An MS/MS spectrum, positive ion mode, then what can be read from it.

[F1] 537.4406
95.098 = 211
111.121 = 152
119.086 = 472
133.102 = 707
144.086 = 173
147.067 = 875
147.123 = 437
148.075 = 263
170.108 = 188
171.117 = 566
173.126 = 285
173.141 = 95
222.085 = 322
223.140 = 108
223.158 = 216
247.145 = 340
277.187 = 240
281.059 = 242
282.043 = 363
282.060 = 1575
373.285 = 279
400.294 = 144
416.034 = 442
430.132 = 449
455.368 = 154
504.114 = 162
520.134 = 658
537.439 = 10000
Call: Fragments with one fitting formula: 171.117 C13H15+, 147.123 C5H15N4O+, 133.102 C10H13+, 119.086 C9H11+. Retention 9.5 min.

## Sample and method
Study organism: Homo sapiens
Study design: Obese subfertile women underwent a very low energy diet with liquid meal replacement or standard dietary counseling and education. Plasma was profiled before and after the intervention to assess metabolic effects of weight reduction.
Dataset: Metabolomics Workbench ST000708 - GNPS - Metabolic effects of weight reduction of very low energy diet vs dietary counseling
